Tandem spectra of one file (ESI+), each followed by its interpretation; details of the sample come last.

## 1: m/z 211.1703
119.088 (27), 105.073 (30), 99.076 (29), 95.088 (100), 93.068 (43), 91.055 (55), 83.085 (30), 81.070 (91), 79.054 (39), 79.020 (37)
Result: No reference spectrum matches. Formula: undetermined. Fragments with one fitting formula: 83.085 C6H11+. Elutes at 3.1 min.

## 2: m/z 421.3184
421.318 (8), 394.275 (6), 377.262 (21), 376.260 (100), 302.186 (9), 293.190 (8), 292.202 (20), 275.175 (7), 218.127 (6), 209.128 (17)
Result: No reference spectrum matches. Ranked ion formulas (unconfirmed): C23H41N4O3+ 0.15. Neutral losses: C2H7N to 376.260. Elutes at 3.5 min.

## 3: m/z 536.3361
534.319 (4), 519.325 (3), 518.324 (10, C26H49NO7P+ (H2O lost)), 185.079 (6), 184.074 (100, C5H15NO4P+), 125.000 (44, C2H6O4P+), 104.107 (27, C5H14NO+), 98.984 (7, H4O4P+), 86.097 (41, C5H12N+), 81.069 (3)
Result: C26H51NO8P+; most likely C26H50NO8P as [M+H]+. No structure assigned. Elutes at 3.1 min.

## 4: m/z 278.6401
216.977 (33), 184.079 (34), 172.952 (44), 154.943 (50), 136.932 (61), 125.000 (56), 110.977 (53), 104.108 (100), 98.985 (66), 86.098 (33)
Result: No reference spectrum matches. Formula: undetermined. Elutes at 3.5 min.

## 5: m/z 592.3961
592.391 (100, precursor), 406.274 (18, C20H41NO5P+), 405.275 (43, C21H42O5P+), 391.259 (17, C20H40O5P+), 363.225 (25), 184.076 (22, C12H10NO+), 154.122 (13, C9H16NO+), 125.002 (14), 104.106 (15, C5H14NO+), 86.097 (15, C5H12N+)
Result: A weak lead: PC 22:1, C30H58NO8P, [M+H]+. Elutes at 3.0 min.

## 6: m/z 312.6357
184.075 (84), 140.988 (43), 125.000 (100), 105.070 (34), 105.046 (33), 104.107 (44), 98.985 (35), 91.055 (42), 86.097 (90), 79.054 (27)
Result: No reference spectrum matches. Formula: undetermined. Fragments with one fitting formula: 104.107 C5H14NO+, 86.097 C5H12N+. Elutes at 3.8 min.

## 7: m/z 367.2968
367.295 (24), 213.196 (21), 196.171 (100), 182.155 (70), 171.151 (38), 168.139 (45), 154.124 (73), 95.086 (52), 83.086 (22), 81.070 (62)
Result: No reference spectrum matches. Ranked ion formulas (unconfirmed): C21H39N2O3+ 0.58. The first would be C21H38N2O3 as [M+H]+. If C21H39N2O3+: peaks explained: 213.196 C12H25N2O+, 196.171 C12H22NO+, 182.155 C11H20NO+, 171.151 C9H19N2O+, 168.139 C10H18NO+, 154.124 C9H16NO+, 95.086 C7H11+, 83.086 C6H11+, 81.070 C6H9+. Elutes at 2.9 min.

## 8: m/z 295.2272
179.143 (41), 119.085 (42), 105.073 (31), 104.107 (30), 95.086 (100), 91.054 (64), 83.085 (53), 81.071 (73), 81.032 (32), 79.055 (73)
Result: The ion is C18H31O3+. Elutes at 4.1 min.

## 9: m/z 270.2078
133.102 (51, C10H13+), 123.119 (29, C9H15+), 123.079 (38, C8H11O+), 110.072 (28), 105.045 (27), 97.065 (58, C6H9O+), 93.070 (45, C7H9+), 91.055 (100, C7H7+), 81.070 (47, C6H9+), 79.055 (80, C6H7+)
Result: C15H28NO3+; most likely C15H27NO3 as [M+H]+. No structure assigned. Elutes at 3.1 min.

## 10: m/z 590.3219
590.324 (16), 533.267 (41, C27H43NaO7P+ (C3H7N lost)), 532.252 (21), 531.252 (73, C27H41NaO7P+ (C3H9N lost)), 184.073 (27), 146.984 (33), 104.107 (100, C5H14NO+), 93.069 (18), 86.097 (89, C5H12N+), 79.055 (20, C6H7+)
Result: A weak lead: LPC 22:6, C30H50NO7P, [M+Na]+. Elutes at 3.9 min.

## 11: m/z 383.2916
383.293 (29), 365.276 (30), 210.187 (47, C13H24NO+), 196.169 (43, C12H22NO+), 171.149 (27, C9H19N2O+), 168.141 (35), 154.122 (100, C9H16NO+), 95.086 (41, C7H11+), 86.095 (30, C5H12N+), 79.055 (33, C6H7+)
Result: Tentative composition C21H39N2O4+. Elutes at 2.8 min.

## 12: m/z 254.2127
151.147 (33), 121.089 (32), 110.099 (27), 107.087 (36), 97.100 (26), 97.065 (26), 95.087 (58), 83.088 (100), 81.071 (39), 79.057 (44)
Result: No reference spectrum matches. Formula: undetermined. Fragments with one fitting formula: 107.087 C8H11+, 97.100 C7H13+, 95.087 C7H11+, 81.071 C6H9+. Elutes at 3.2 min.

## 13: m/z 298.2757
121.102 (17, C9H13+), 119.087 (17, C9H11+), 111.081 (21, C7H11O+), 107.084 (26), 105.046 (45), 95.085 (19, C7H11+), 93.070 (40, C7H9+), 83.086 (21, C6H11+), 81.070 (100, C6H9+), 79.054 (17, C6H7+)
Result: Tentative composition C18H36NO2+. Elutes at 4.1 min.

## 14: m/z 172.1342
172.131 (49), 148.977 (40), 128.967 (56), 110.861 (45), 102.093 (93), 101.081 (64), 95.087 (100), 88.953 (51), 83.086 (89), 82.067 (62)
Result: Tentative composition C9H18NO2+. Elutes at 3.2 min.

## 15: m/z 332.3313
332.332 (32, precursor), 240.267 (27, C16H34N+ (C7H8 lost)), 216.977 (5), 138.971 (8), 124.154 (7), 121.090 (5), 119.088 (6), 95.085 (6, C7H11+), 92.057 (9), 91.055 (100, C7H7+)
Result: Tentative composition C23H42N+. Elutes at 4.0 min.

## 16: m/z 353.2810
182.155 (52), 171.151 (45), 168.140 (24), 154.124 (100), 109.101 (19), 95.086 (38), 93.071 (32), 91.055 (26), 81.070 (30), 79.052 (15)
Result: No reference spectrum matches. Ranked ion formulas (unconfirmed): C20H37N2O3+ 0.59. The first would be C20H36N2O3 as [M+H]+. If C20H37N2O3+: fragment formulas: 182.155 C11H20NO+, 171.151 C9H19N2O+, 168.140 C10H18NO+, 154.124 C9H16NO+, 109.101 C8H13+, 95.086 C7H11+, 93.071 C7H9+, 91.055 C7H7+, 81.070 C6H9+. Elutes at 2.9 min.

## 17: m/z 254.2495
254.247 (100, precursor), 237.182 (27), 236.240 (39, C16H30N+ (H2O lost)), 225.240 (30), 109.101 (29, C8H13+), 96.081 (38, C6H10N+), 95.084 (97, C7H11+), 93.071 (42, C7H9+), 82.063 (27), 81.070 (66, C6H9+)
Result: Tentative composition C16H32NO+. Elutes at 3.2 min.

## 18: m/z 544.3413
544.341 (20, precursor), 542.325 (13), 484.252 (6), 483.250 (25), 184.074 (100), 125.001 (46, C2H6O4P+), 104.108 (50, C5H14NO+), 98.984 (10, H4O4P+), 86.097 (68, C5H12N+), 81.070 (6, C6H9+)
Result: A weak lead: LPC 20:4, C28H50NO7P, [M+H]+. Elutes at 3.7 min.

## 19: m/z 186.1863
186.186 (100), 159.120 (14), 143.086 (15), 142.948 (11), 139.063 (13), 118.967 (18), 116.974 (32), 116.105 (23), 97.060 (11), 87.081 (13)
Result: Tentative composition C11H24NO+. A better scan would help confirm this. Some main peaks are unassigned, so the spectrum may be mixed. Elutes at 3.5 min.

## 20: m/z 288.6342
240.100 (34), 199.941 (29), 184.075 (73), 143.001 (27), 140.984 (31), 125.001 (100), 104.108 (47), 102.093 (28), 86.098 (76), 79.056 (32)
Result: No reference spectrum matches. Formula: undetermined. Fragments with one fitting formula: 86.098 C5H12N+, 79.056 C6H7+. Elutes at 3.7 min.

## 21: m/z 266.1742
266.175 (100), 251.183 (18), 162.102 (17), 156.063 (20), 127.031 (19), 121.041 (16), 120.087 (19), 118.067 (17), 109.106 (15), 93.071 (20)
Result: The ion is C13H25NNaO3+. This ion alone may not settle the call. Elutes at 2.9 min.

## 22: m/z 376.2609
376.258 (100, precursor), 302.189 (25, C17H24N3O2+ (C4H10O lost)), 293.187 (12), 292.203 (35, C16H26N3O2+ (C5H8O lost)), 275.179 (21), 218.131 (11), 209.132 (37), 208.146 (25, C11H18N3O+), 191.118 (16, C11H15N2O+), 125.072 (15, C6H9N2O+)
Result: C21H34N3O3+; most likely C21H33N3O3 as [M+H]+. No structure assigned. Elutes at 3.9 min.
Ranked candidates for C21H33N3O3 [M+H]+: CC(C)(C)C(=O)Nc1cc(NC(=O)C(C)(C)C)cc(NC(=O)C(C)(C)C)c1 48% | N-[3,5-bis(2-methylbutanoylamino)phenyl]-2-methylbutanamide, CCC(C)C(=O)Nc1cc(NC(=O)C(C)CC)cc(NC(=O)C(C)CC)c1 3% | not listed 49%

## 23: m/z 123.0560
123.056 (100, precursor), 106.029 (2), 105.072 (2), 100.940 (1), 96.045 (14, C5H6NO+ (HCN lost)), 81.057 (3), 80.049 (59, C5H6N+ (HNCO lost)), 79.042 (2), 78.034 (15, C5H4N+ (CH3NO lost))
Result: Likely Nicotinamide, NC(=O)c1cccnc1 (C6H6N2O, [M+H]+). Elutes at 3.3 min.
Ranked candidates for C6H6N2O [M+H]+: Nicotinamide, NC(=O)c1cccnc1 90% | not listed 10%

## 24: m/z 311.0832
184.071 (14, C7H10N3O3+), 156.078 (100, C6H10N3O2+ (piece *Nc1cc(OC)nc(OC)n1)), 156.011 (26, C6H6NO2S+ (piece *S(=O)(=O)c1ccc(N)cc1)), 125.057 (13, C2H9N2O4+), 124.051 (14, C5H6N3O+), 108.045 (51, C6H6NO+), 93.069 (13, C7H9+), 92.050 (96, C6H6N+ (piece *c1ccc(N)cc1)), 80.049 (13, C5H6N+), 79.055 (15, C6H7+)
Result: Likely Sulfadimethoxine, COc1cc(NS(=O)(=O)c2ccc(N)cc2)nc(OC)n1 (C12H14N4O4S, [M+H]+). Class: Benzene and substituted derivatives. Elutes at 3.2 min.
Ranked candidates for C12H14N4O4S [M+H]+: Sulfadimethoxine, COc1cc(NS(=O)(=O)c2ccc(N)cc2)nc(OC)n1 78% | sulphamoprine, COc1cc(OC)nc(NS(=O)(=O)c2ccc(N)cc2)n1 4% | not listed 18%

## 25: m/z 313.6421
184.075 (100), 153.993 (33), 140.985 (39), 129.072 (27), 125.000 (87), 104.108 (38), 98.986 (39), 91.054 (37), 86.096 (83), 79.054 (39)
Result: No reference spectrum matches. Formula: undetermined. Fragments with one fitting formula: 104.108 C5H14NO+, 86.096 C5H12N+. Elutes at 3.9 min.

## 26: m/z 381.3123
347.248 (48), 182.155 (54, C11H20NO+), 145.101 (43, C11H13+), 109.099 (59), 107.085 (48, C8H11+), 95.085 (63, C7H11+), 93.070 (58, C7H9+), 91.054 (92, C7H7+), 81.070 (100, C6H9+), 79.054 (61, C6H7+)
Result: Tentative composition C22H41N2O3+. A better scan would help confirm this. Elutes at 3.3 min.

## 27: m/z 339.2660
287.202 (38), 168.139 (88, C10H18NO+), 154.121 (38), 123.118 (33, C9H15+), 123.059 (31), 121.100 (37, C9H13+), 93.070 (74, C7H9+), 84.084 (35), 81.071 (98, C6H9+), 79.055 (100, C6H7+)
Result: Tentative composition C19H35N2O3+. A better scan would help confirm this. Elutes at 2.9 min.

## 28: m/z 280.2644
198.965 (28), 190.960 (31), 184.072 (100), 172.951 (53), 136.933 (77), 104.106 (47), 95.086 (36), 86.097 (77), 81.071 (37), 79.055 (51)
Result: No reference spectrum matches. Formula: undetermined. Fragments with one fitting formula: 104.106 C5H14NO+, 86.097 C5H12N+, 81.071 C6H9+, 79.055 C6H7+. Elutes at 3.7 min.

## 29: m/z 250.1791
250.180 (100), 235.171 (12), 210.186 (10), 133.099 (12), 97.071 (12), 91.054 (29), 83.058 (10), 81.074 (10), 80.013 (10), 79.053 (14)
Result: Tentative composition C15H24NO2+. A better scan would help confirm this. Elutes at 3.1 min.

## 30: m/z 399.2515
399.248 (100, precursor), 199.073 (42, C6H16O5P+), 142.079 (12), 119.087 (27, C9H11+), 116.996 (13), 107.089 (18), 98.987 (42), 91.055 (34, C7H7+), 83.084 (22, C6H11+), 81.071 (21, C6H9+)
Result: The ion is C18H40O7P+. A better scan would help confirm this. Elutes at 4.2 min.

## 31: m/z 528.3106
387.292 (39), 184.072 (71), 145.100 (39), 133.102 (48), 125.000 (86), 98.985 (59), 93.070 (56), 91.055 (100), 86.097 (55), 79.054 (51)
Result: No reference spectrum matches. Ranked ion formulas (unconfirmed): C27H47NO7P+ 0.28. Neutral losses: C2H8NO4P to 387.292. Fragments with one fitting formula: 86.097 C5H12N+. Elutes at 3.9 min.

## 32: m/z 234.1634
234.162 (100, precursor), 159.067 (14), 157.184 (11), 125.096 (11, C8H13O+), 105.047 (12, C5H10Cl+), 95.085 (18, C7H11+), 93.071 (10, C7H9+), 88.077 (11, C4H10NO+), 83.086 (25, C6H11+), 79.053 (11, C6H7+)
Result: [M+H]+ of C12H24ClNO; a weak lead is 12-chlorododecanamide, NC(=O)CCCCCCCCCCCCl or something close to it. A better scan would help confirm this. Elutes at 3.5 min.
Ranked candidates for C12H24ClNO [M+H]+: 12-chlorododecanamide, NC(=O)CCCCCCCCCCCCl 57% | not listed 43%

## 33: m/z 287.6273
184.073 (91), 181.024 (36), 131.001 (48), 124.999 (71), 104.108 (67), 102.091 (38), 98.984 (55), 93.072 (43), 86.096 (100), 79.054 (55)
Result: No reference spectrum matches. Formula: undetermined. Fragments with one fitting formula: 86.096 C5H12N+. Elutes at 3.5 min.

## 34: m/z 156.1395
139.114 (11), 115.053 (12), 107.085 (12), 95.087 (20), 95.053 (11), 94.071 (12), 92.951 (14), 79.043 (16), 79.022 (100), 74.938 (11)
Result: Tentative composition C9H18NO+. A better scan would help confirm this. Some main peaks are unassigned, so the spectrum may be mixed. Elutes at 2.8 min.

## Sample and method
Species: Mus musculus
MS platform: maXis
Sample: material: footpad tissue
Project: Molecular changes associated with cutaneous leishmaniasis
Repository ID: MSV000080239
